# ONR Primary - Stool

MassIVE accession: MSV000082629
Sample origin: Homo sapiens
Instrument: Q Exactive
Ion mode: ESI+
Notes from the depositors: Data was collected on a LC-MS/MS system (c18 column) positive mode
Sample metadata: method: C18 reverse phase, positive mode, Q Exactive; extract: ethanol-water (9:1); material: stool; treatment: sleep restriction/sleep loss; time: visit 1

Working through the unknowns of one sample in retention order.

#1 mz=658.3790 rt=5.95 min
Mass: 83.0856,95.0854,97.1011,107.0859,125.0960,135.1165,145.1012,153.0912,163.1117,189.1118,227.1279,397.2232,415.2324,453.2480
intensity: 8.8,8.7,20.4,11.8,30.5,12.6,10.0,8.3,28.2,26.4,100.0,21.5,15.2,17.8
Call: C33H56NO12+; most likely C33H52O12 as [M+NH4]+. No structure assigned. A better scan would help confirm this. Estimated probability 0.72.

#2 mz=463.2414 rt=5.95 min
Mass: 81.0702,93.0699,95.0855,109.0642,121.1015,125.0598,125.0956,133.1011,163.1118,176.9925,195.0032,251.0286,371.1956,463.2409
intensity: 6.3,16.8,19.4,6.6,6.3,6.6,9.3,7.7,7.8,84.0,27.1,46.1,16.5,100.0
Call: Tentatively the lipid LPG O-14:1 (C20H41O8P, [M+Na]+). A better scan would help confirm this. Estimated probability 0.53.

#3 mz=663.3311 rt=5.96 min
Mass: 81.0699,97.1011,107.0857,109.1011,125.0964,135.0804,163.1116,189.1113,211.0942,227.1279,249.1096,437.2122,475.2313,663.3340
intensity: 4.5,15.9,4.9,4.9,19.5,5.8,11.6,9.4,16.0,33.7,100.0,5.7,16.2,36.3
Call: By mass alone: 163.1116 C11H15O+, 125.0964 C8H13O+, 97.1011 C7H13+. No formula scored well. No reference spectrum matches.

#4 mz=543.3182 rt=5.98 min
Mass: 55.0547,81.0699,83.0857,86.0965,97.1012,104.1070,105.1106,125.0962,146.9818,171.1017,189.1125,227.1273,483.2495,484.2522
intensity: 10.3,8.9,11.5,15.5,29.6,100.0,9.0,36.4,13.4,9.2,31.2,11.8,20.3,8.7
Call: By mass alone: 125.0962 C8H13O+, 104.1070 C5H14NO+, 97.1012 C7H13+. Possible markers: 104.1070 (choline). No formula scored well. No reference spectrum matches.

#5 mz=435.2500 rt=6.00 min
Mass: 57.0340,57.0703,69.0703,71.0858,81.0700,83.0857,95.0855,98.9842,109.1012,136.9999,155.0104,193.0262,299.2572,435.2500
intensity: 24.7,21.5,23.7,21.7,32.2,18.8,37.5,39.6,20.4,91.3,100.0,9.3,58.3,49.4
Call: Main product ions: 299.2572 C18H35O3+, 155.0104 C3H8O5P+, 136.9999 C3H6O4P+. Tentatively the lipid LPG 15:0 (C21H43O9P, [M+H-2H2O]+). Estimated probability 0.62.

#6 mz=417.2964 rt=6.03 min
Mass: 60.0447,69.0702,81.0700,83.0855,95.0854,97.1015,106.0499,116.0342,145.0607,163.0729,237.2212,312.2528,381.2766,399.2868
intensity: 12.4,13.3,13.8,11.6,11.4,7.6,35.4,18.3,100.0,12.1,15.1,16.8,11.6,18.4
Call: Neutral losses: H2O to 399.2868, 2 H2O to 381.2766. C21H41N2O6+; most likely C21H40N2O6 as [M+H]+. No structure assigned. A better scan would help confirm this. Estimated probability 0.72.
Candidates for C21H40N2O6 [M+H]+, with the chance of each: CCCCCCCCCCCCCC(O)CC(=O)NCC(=O)NC(CO)C(=O)O (in silico): 0.11 | CC(C)CCCCCCCCCCC(O)CC(=O)NCC(=O)NC(CO)C(=O)O (in silico): 0.04 | something else: 0.85

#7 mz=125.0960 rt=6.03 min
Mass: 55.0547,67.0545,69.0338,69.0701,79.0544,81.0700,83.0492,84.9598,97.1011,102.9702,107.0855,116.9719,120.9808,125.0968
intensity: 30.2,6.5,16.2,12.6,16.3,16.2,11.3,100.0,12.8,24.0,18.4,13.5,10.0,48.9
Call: Neutral losses: H2O to 107.0855, CO to 97.1011, C2H6O to 79.0544, C4H8 to 69.0338. C8H13O+; most likely C8H12O as [M+H]+. No structure assigned.

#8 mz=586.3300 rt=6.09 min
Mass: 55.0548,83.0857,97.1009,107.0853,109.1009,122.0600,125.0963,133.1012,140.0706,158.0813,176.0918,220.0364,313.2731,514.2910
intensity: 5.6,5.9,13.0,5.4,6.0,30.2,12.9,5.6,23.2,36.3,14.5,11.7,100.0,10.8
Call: By mass alone: 158.0813 C7H12NO3+, 140.0706 C7H10NO2+, 122.0600 C7H8NO+. No formula scored well. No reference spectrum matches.

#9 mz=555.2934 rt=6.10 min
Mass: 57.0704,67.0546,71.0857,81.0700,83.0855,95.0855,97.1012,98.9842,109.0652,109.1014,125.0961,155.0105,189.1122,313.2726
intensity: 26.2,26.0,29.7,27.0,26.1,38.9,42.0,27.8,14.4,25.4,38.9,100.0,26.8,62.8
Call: Tentatively the lipid LPI 16:0 (C25H49O12P, [M+H-H2O]+). A better scan would help confirm this. Estimated probability 0.65.

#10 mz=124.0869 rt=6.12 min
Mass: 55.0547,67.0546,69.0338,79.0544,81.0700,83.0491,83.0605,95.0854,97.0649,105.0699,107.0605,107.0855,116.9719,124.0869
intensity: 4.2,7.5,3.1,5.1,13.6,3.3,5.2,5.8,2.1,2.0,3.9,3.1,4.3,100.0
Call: Neutral losses: NH3 to 107.0605. Ion formula C6H10N3+; adduct and structure open.

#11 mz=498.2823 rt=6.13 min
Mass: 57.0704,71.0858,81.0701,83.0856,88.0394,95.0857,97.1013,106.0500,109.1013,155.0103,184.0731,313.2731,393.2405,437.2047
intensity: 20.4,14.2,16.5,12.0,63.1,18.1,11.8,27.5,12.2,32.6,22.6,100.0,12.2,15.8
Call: Tentatively the lipid LPS 16:0 (C22H44NO9P, [M+H]+). Estimated probability 0.59.

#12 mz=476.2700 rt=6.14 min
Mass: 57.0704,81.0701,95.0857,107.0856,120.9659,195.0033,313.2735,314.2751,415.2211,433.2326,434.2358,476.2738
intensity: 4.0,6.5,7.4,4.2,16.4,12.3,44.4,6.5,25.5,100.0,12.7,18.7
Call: By mass alone: 95.0857 C7H11+, 81.0701 C6H9+. No formula scored well. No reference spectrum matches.

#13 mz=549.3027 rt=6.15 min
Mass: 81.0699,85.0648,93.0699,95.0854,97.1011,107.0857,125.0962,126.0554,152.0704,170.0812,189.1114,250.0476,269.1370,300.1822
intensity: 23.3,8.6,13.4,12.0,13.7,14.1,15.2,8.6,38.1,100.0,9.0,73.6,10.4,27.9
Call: By mass alone: 170.0812 C8H12NO3+, 152.0704 C8H10NO2+, 81.0699 C6H9+. No formula scored well. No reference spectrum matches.

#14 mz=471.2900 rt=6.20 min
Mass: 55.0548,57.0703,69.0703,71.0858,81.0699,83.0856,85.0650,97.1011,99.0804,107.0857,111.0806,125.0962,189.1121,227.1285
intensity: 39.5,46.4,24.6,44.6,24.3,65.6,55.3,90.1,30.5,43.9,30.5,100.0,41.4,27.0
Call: By mass alone: 125.0962 C8H13O+, 97.1011 C7H13+, 83.0856 C6H11+. No formula scored well. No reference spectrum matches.

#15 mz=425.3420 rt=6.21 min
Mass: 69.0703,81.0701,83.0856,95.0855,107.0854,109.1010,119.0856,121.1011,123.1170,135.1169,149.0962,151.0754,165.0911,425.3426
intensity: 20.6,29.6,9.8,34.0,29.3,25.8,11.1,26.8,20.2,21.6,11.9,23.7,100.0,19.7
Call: Main product ions: 165.0911 C10H13O2+, 121.1011 C9H13+, 109.1010 C8H13+, 107.0854 C8H11+, 95.0855 C7H11+, 81.0701 C6H9+. C29H45O2+; most likely C29H44O2 as [M+H]+. No structure assigned. Estimated probability 0.82.
Candidates, with the chance of each: alpha-Tocotrienol, CC(C)=CCCC(C)=CCCC(C)=CCCC1(C)CCc2c(C)c(O)c(C)c(C)c2O1 as [M+H]+: 0.50 | C=C(CCC=C(C)CCC=C(C)CCC=C(C)C)CCc1c(C)c(O)c(C)c(C)c1O as [M+H]+: 0.07 | CC(C)=CCCC(C)=CCCC(C)=CCCC(C)(O)CCc1c(C)c(O)c(C)c(C)c1O as [M+H-H2O]+: 0.05 | C=CC(=C(C)CCC=C(C)CCCC(C)C)C1(C)CCc2c(C)c(O)c(C)c(C)c2O1 as [M+H]+: 0.04 | CC(C)=CCCC(C)=CCCC(C)=CCCC(C)(O)CCc1c(C)c(C)c(O)c(O)c1C as [M+H-H2O]+: 0.04 | something else: 0.30

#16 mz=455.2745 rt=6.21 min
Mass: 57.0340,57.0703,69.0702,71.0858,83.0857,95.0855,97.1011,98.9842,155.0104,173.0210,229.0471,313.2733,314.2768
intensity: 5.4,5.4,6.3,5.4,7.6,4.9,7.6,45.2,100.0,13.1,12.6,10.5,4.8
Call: Fragment formulas: 229.0471 C6H14O7P+, 173.0210 C3H10O6P+, 155.0104 C3H8O5P+, 98.9842 H4O4P+. Tentatively the lipid LPG O-15:1 (C21H43O8P, [M+H]+). Estimated probability 0.50.

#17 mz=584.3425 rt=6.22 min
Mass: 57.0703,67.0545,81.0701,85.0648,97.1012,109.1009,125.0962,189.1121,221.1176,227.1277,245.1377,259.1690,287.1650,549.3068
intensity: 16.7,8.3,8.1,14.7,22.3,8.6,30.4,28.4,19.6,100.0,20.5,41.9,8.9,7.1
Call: C30H50NO10+; most likely C30H46O10 as [M+NH4]+. No structure assigned. Estimated probability 0.78.

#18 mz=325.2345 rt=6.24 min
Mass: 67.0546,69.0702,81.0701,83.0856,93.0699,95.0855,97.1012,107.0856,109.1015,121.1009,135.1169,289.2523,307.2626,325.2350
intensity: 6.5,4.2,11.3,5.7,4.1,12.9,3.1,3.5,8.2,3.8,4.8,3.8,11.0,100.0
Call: By mass alone: 109.1015 C8H13+, 95.0855 C7H11+, 81.0701 C6H9+. No formula scored well. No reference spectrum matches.

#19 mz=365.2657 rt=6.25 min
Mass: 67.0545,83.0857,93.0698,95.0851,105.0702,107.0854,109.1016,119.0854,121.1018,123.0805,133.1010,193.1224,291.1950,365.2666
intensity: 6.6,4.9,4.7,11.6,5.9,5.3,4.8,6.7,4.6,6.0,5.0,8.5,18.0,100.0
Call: By mass alone: 119.0854 C9H11+, 95.0851 C7H11+, 67.0545 C5H7+. No formula scored well. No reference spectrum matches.

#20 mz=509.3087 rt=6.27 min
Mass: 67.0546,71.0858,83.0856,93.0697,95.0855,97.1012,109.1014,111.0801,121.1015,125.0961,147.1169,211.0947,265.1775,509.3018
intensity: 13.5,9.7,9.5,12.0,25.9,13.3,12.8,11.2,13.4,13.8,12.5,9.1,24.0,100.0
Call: By mass alone: 125.0961 C8H13O+, 95.0855 C7H11+, 67.0546 C5H7+. No formula scored well. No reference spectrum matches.

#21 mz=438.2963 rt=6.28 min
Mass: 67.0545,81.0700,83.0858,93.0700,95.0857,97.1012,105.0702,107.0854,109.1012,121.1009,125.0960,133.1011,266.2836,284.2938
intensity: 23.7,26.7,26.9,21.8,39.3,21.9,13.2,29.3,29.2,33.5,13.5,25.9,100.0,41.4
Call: Tentatively the lipid LPE O-16:1 (C21H44NO6P, [M+H]+). A better scan would help confirm this. Estimated probability 0.64.

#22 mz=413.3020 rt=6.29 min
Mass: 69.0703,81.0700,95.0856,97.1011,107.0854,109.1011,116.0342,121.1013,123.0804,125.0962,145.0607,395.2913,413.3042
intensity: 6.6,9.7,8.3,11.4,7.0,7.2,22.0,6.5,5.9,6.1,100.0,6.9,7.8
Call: Tentative composition C22H41N2O5+. A better scan would help confirm this. Estimated probability 0.84.

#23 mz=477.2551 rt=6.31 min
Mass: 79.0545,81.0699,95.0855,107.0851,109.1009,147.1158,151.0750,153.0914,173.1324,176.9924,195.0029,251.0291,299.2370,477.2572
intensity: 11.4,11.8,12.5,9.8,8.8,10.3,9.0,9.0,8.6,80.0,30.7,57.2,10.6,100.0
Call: By mass alone: 95.0855 C7H11+, 81.0699 C6H9+, 79.0545 C6H7+. No formula scored well. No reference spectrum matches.

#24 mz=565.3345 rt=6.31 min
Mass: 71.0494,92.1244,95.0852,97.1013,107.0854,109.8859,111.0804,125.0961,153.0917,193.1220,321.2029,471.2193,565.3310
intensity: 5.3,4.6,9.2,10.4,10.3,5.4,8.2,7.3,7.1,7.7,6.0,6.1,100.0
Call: Tentative composition C34H46NO6+. The selected precursor is its M+1 isotope peak. Estimated probability 0.51.

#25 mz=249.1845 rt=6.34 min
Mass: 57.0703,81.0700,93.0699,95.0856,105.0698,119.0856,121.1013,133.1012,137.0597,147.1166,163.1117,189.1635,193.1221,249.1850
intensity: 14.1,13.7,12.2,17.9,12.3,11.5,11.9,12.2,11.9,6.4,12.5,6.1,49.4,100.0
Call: Neutral losses: C4H8 to 193.1221, C2H4O2 to 189.1635. [M+H]+ of C16H24O2; best candidate, uncertain: 3',5'-Bis(tert-butyl)-4'-hydroxyacetophenone, CC(=O)c1cc(C(C)(C)C)c(O)c(C(C)(C)C)c1. Estimated probability 0.58.
Candidates for C16H24O2 [M+H]+, with the chance of each: 3',5'-Bis(tert-butyl)-4'-hydroxyacetophenone, CC(=O)c1cc(C(C)(C)C)c(O)c(C(C)(C)C)c1: 0.58 | something else: 0.42

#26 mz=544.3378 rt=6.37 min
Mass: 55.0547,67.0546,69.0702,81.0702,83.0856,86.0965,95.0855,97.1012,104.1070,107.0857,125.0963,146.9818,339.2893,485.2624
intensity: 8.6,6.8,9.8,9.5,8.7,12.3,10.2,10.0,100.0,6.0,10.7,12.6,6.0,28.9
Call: Likely the lipid LPC 18:1 (C26H52NO7P, [M+Na]+). Another ion of the same compound would help confirm this. Estimated probability 0.85.

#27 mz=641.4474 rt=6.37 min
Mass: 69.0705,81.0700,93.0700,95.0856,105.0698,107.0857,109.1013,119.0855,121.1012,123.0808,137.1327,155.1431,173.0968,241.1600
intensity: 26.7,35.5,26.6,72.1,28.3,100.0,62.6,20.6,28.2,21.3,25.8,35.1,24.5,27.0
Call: By mass alone: 109.1013 C8H13+, 107.0857 C8H11+, 95.0856 C7H11+. Tentative formulas, best first: C32H65O12+ (score 0.47, explains 87%). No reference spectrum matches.

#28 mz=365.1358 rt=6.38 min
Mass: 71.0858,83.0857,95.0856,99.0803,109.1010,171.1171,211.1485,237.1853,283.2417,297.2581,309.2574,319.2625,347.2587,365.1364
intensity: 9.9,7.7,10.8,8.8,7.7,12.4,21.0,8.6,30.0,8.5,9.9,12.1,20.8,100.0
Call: Tentative composition C20H22NaO5+. Estimated probability 0.63.

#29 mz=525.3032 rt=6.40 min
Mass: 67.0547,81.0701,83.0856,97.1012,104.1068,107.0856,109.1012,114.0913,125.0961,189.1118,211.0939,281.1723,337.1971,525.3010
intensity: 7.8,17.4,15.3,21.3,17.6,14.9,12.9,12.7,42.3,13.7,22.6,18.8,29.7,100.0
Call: By mass alone: 125.0961 C8H13O+, 104.1068 C5H14NO+, 97.1012 C7H13+. Possible markers: 104.1068 (choline). No formula scored well. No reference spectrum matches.
